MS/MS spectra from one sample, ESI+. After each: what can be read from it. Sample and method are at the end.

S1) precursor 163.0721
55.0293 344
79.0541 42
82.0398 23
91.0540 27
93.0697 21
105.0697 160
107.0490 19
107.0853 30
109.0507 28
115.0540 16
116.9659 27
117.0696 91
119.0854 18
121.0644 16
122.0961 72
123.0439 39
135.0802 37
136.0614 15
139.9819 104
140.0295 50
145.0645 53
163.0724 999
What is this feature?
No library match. Formula: undetermined. Low-mass fragments fit 109.0507 C4H5N4+, 107.0853 C8H11+, 107.0490 C7H7O+, 93.0697 C7H9+, 91.0540 C7H7+, 82.0398 C3H4N3+, 79.0541 C6H7+, 55.0293 C2H3N2+. Observed at 3.8 min.

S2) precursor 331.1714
111.0438 98 C6H7O2+
163.0723 999 C6H7N6+
172.0964 79 C8H14NO3+
177.0879 516 C7H9N6+
207.0984 310
225.1089 110 C8H13N6O2+
239.1245 60 C9H15N6O2+ (C3H8O3 lost)
269.1352 45 C10H17N6O3+ (C2H6O2 lost)
Annotation?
Ion formula probably C12H23N6O5+. (p = 0.78). Observed at 3.8 min.
Possible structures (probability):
COCN(COC)c1nc(NC=O)nc(N(COC)COC)n1 as [M+H]+, p=0.08
COCN(CO)c1nc(N(CO)COC)nc(N(CO)COC)n1 as [M+H-H2O]+, p=0.06
COCN(CO)c1nc(N(CO)CO)nc(N(COC)COC)n1 as [M+H-H2O]+, p=0.03
something else, p=0.83

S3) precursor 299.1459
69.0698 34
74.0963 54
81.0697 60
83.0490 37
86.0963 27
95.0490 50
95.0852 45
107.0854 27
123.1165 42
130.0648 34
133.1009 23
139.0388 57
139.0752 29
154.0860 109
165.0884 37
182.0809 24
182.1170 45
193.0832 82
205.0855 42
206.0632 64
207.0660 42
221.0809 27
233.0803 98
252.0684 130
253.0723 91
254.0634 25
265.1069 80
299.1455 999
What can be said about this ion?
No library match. Formula: undetermined. Low-mass fragments fit 154.0860 C8H12NO2+, 133.1009 C10H13+, 130.0648 C9H8N+, 123.1165 C9H15+, 107.0854 C8H11+, 95.0852 C7H11+, 95.0490 C6H7O+, 86.0963 C5H12N+, 83.0490 C5H7O+, 81.0697 C6H9+, 74.0963 C4H12N+, 69.0698 C5H9+. Observed at 3.8 min.

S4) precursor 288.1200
86.0962 64 C5H12N+
113.0594 168 C6H9O2+
163.0723 72 C8H12NaO2+
190.0598 62
247.0935 999 C12H16NaO4+ (C2H3N lost)
248.0970 74
265.1041 142
288.1212 61 C14H19NNaO4+ (precursor)
Identity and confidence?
Ion formula probably C14H19NNaO4+. Another ion of the same compound would help confirm this. (p = 0.66). Observed at 3.7 min.

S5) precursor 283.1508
100.1118 218
177.0878 999 C9H14NaO2+
207.0984 174 C10H16NaO3+ (C3H8O2 lost)
Identity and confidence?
Ion formula probably C13H24NaO5+. Possibly formed in the source. (p = 0.70). Observed at 3.8 min.

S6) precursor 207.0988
69.0447 65
84.9595 219
96.0554 43
102.9700 58
108.0441 48
120.0805 61
125.9859 45
143.9965 120
177.0879 999 C9H14NaO2+ (CH2O lost)
178.0925 43
207.1005 112 C10H16NaO3+ (precursor)
Best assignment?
Ion formula probably C10H16NaO3+. A better scan would help confirm this. (p = 0.79). Observed at 3.9 min.

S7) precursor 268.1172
69.0699 58 C5H9+
83.0490 52 C5H7O+
85.0646 76 C5H9O+
101.0232 60 C4H5O3+
131.0852 60 C10H11+
138.0547 249 C7H8NO2+
139.0388 105 C7H7O3+
139.0750 52 C8H11O2+
150.0910 999 C9H12NO+
162.0909 146 C10H12NO+
163.0723 604
168.1015 99 C9H14NO2+
177.0880 670
180.1014 154 C10H14NO2+ (C3H4O3 lost)
181.0857 55 C10H13O3+ (C3H5NO2 lost)
185.0804 72 C9H13O4+ (C4H5NO lost)
190.0858 281 C11H12NO2+ (C2H6O3 lost)
205.1203 55
207.0994 150
208.0961 182 C11H14NO3+ (C2H4O2 lost)
209.1165 83 C12H17O3+ (CHNO2 lost)
222.1119 115 C12H16NO3+ (CH2O2 lost)
223.0956 50 C12H15O4+ (CH3NO lost)
224.1037 62
225.1112 82 C12H17O4+ (HNCO lost)
226.1068 544 C11H16NO4+ (C2H2O lost)
236.0909 52 C12H14NO4+ (CH4O lost)
268.1178 315 C13H18NO5+ (precursor)
Best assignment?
Likely formula C13H17NO5 ([M+H]+, ion C13H18NO5+). A better scan would help confirm this. (p = 0.93). Observed at 3.9 min.
Possible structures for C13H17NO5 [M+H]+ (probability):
CC(=O)OCc1ccc(C=O)n1CCCCC(=O)O (in silico), p=0.08
CC(=O)OCC(=O)c1cccn1CC(C)OC(C)=O, p=0.03
something else, p=0.89

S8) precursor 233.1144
81.0697 42 C6H9+
83.0126 59 C4H3O2+
93.0700 25 C7H9+
95.0853 27 C7H11+
105.0698 43 C8H9+
107.0852 28 C8H11+
109.1009 32 C8H13+
119.0853 32 C9H11+
122.0601 25
123.1166 30 C9H15+
125.0231 91 C6H5O3+
131.0856 26 C10H11+
133.1011 32 C10H13+
145.1008 35 C11H13+ (CH5NaO3 lost)
149.0596 25 C9H9O2+ (C3H9NaO lost)
151.1116 39 C10H15O+ (C2H3NaO2 lost)
159.0799 27 C11H11O+ (CH7NaO2 lost)
173.0950 35 C12H13O+ (H5NaO2 lost)
173.1319 25
177.0903 66 C11H13O2+ (CH5NaO lost)
187.0733 35 C10H12NaO2+ (C2H6O lost)
187.1472 27
189.0883 68 C10H14NaO2+ (C2H4O lost)
191.0692 38
205.0855 313
215.0676 25
216.1012 65
233.1143 999 C12H18NaO3+ (precursor)
Annotation?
Ion formula probably C12H18NaO3+. A better scan would help confirm this. (p = 0.79). Observed at 3.8 min.

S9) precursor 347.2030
163.0723 999 C6H7N6+
177.0879 143 C7H9N6+
207.0984 88
209.1141 96
239.1246 433
What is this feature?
Tentatively COCNc1nc(N(COC)COC)nc(N(COC)COC)n1 (C13H26N6O5, [M+H]+). Class: Triazines. (p = 0.69). Observed at 3.8 min.
Possible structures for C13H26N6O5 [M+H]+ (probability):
COCNc1nc(N(COC)COC)nc(N(COC)COC)n1, p=0.69
something else, p=0.31

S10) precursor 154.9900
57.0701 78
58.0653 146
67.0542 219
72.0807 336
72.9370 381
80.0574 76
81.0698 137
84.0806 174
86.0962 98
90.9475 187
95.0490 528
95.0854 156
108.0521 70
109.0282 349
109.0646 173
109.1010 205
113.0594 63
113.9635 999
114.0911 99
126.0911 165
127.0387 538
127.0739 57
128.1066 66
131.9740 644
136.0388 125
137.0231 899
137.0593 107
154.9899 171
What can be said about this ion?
Probably not a sample metabolite as such: iron adduct ion, FeC4H7N2O+. (p = 0.93). Observed at 3.7 min.

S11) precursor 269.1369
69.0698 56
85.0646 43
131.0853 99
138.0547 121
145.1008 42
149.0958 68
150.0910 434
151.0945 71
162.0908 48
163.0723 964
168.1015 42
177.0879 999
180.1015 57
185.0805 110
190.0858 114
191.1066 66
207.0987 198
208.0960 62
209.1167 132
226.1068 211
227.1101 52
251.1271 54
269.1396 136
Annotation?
Ion formula C14H21O5+; adduct and structure open. A better scan would help confirm this. Some main peaks are unassigned, so the spectrum may be mixed. Observed at 3.9 min.

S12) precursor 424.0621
86.0599 70 C4H8NO+
107.0489 407 C7H7O+
132.9887 40
136.0755 927 C8H10NO+
137.0793 44
186.0544 49
214.9939 722
242.9883 67 C8H7N2O3S2+
244.0206 45
256.0378 54 C9H10N3O4S+
260.9987 44 C8H9N2O4S2+
278.1374 41
284.1021 51 C15H14N3O3+
290.0260 167 C9H12N3O4S2+
293.0402 77 C13H13N2O2S2+
300.0099 162 C10H10N3O4S2+
321.0352 53 C14H13N2O3S2+
350.0618 200 C15H16N3O3S2+ (C2H2O3 lost)
363.0867 46
378.0565 227 C16H16N3O4S2+ (CH2O2 lost)
396.0671 999 C16H18N3O5S2+ (CO lost)
397.0700 126
406.0521 84 C17H16N3O5S2+ (H2O lost)
424.0621 567 C17H18N3O6S2+ (precursor)
Identity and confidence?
Likely formula C17H17N3O6S2 ([M+H]+, ion C17H18N3O6S2+). (p = 0.90). Observed at 3.8 min.

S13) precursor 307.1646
72.0807 421 C4H10N+
114.0911 937 C6H12NO+
120.0805 999 C8H10N+
121.0840 47
142.0860 235 C7H12NO2+
159.0649 68 C7H11O4+
166.0859 951 C9H12NO2+
167.0894 47
263.0909 113
Annotation?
Tentatively Acetyl-valyl-phenylalanine, CC(=O)NC(C(=O)NC(Cc1ccccc1)C(=O)O)C(C)C or a related isomer (C16H22N2O4, [M+H]+). Class: Carboxylic acids and derivatives. (p = 0.55). Observed at 3.8 min.
Possible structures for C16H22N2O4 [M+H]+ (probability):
Acetyl-valyl-phenylalanine, CC(=O)NC(C(=O)NC(Cc1ccccc1)C(=O)O)C(C)C, p=0.55
something else, p=0.45

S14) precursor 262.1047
67.0543 96 C5H7+
72.0807 263 C4H10N+
81.0698 181 C6H9+
95.0490 90 C6H7O+
95.0853 103 C7H11+
105.0697 121 C8H9+
107.0854 256 C8H11+
109.1010 94 C8H13+
111.0439 92 C6H7O2+
120.0806 102 C8H10N+
121.1009 123 C9H13+
125.0957 106 C8H13O+
147.1165 110 C11H15+
149.0958 127 C10H13O+
151.0753 87 C9H11O2+
167.1062 189 C10H15O2+ (C2H2NNaO2 lost)
177.0908 318 C11H13O2+ (CH4NNaO2 lost)
181.1220 130 C11H17O2+ (CNNaO2 lost)
185.1170 97 C10H17O3+ (C2NNaO lost)
191.1060 162 C12H15O2+ (H2NNaO2 lost)
205.0855 268 C12H13O3+ (H4NNaO lost)
216.0175 151
217.0853 203
219.0643 161
227.1277 259
233.0790 92
243.0639 103
262.1052 999 C12H17NNaO4+ (precursor)
Identity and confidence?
Likely formula C12H17NO4 ([M+Na]+, ion C12H17NNaO4+). A better scan would help confirm this. (p = 0.71). Observed at 3.7 min.
Possible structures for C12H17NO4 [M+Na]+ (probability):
Dihydroisoflavipucine, Cc1cc2c(c(=O)[nH]1)OC(C(O)CC(C)C)O2, p=0.12
something else, p=0.88

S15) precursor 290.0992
81.0697 77 C6H9+
93.0698 31 C7H9+
95.0854 86 C7H11+
105.0696 33 C8H9+
107.0855 40 C8H11+
108.0441 29 C6H6NO+
109.1008 42 C8H13+
119.0855 28 C9H11+
120.0804 47 C8H10N+
123.0435 29 C7H7O2+
123.0800 39 C8H11O+
123.1167 36 C9H15+
133.1007 27 C10H13+
165.0891 32 C8H14NaO2+
170.0597 103 C11H8NO+
180.1018 36 C10H14NO2+
195.0988 26
200.0701 98 C12H10NO2+ (CH7NaO3 lost)
202.1076 29 C9H16NO4+ (C4HNaO lost)
208.0966 63 C11H14NO3+ (C2H3NaO2 lost)
219.1379 31
227.1062 37
230.0781 97 C11H13NNaO3+ (C2H4O2 lost)
245.0809 36
272.1282 37
273.1113 34
273.1834 31
290.0994 999 C13H17NNaO5+ (precursor)
Best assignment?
Ion formula probably C13H17NNaO5+. (p = 0.58). Observed at 3.9 min.

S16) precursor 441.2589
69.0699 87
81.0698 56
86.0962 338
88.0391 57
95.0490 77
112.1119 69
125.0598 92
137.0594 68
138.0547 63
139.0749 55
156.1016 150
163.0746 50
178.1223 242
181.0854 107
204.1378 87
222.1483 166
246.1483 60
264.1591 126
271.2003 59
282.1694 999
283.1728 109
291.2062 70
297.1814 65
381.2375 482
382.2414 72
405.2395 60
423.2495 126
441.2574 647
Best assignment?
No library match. Candidate ion formulas, none certain: C22H37N2O7+ (92% of fragment height). The first would be C22H36N2O7 as [M+H]+. Under C22H37N2O7+: fragment formulas: 423.2495 C22H35N2O6+, 381.2375 C20H33N2O5+, 297.1814 C15H25N2O4+, 291.2062 C17H27N2O2+, 282.1694 C15H24NO4+, 271.2003 C14H27N2O3+, 264.1591 C15H22NO3+, 246.1483 C15H20NO2+, 222.1483 C13H20NO2+, 204.1378 C13H18NO+, 181.0854 C10H13O3+, 178.1223 C11H16NO+, 163.0746 C10H11O2+, 156.1016 C8H14NO2+, 139.0749 C8H11O2+, 138.0547 C7H8NO2+, 137.0594 C8H9O2+, 125.0598 C7H9O2+, 112.1119 C7H14N+, 95.0490 C6H7O+, 88.0391 C3H6NO2+, 86.0962 C5H12N+, 81.0698 C6H9+, 69.0699 C5H9+. Precursor loses H2O to 423.2495, C2H4O2 to 381.2375. Observed at 3.7 min.

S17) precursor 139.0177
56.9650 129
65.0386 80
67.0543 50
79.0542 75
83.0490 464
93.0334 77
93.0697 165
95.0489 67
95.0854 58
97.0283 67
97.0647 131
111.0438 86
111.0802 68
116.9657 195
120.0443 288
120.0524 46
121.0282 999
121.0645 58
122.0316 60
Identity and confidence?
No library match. Formula: undetermined. Low-mass fragments fit 65.0386 C5H5+. Observed at 3.7 min.

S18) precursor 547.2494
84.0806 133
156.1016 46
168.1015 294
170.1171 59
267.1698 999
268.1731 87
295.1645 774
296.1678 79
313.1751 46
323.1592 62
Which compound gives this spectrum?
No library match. Formula: undetermined. Low-mass fragments fit 170.1171 C9H16NO2+, 84.0806 C5H10N+. Observed at 3.9 min.

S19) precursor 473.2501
71.0490 10 C4H7O+
81.0697 7 C6H9+
83.0488 7 C5H7O+
95.0489 9 C6H7O+
121.0281 7 C7H5O2+
123.0803 10 C8H11O+
137.0594 10 C8H9O2+
153.0542 11 C8H9O3+
161.0576 8 C8H10NaO2+
178.0962 13
191.0675 66 C9H12NaO3+
192.0753 38
193.0829 10 C9H14NaO3+
205.0826 8 C10H14NaO3+
234.0853 9
248.0887 136
249.0727 21 C11H14NaO5+
305.1352 12 C15H22NaO5+
317.1333 13
318.1421 7
337.1615 8 C16H26NaO6+
371.1805 14
399.2137 18 C22H32NaO5+ (C3H6O2 lost)
415.2075 50 C22H32NaO6+ (C3H6O lost)
416.2116 8
455.2384 69 C25H36NaO6+ (H2O lost)
456.2422 13
473.2498 999 C25H38NaO7+ (precursor)
Best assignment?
Ion formula probably C25H38NaO7+. (p = 0.80). Observed at 3.9 min.

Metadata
Organism or sample type: Alternaria
Acquired on: Q Exactive
Study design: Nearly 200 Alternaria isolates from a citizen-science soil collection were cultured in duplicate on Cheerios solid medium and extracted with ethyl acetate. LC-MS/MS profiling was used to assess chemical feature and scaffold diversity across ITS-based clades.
Time: 3 weeks
Method: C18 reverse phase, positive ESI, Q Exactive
Extract: ethyl acetate
Material: fungal culture extract
Study: Chemical and Genetic Fungal Diversity
Repository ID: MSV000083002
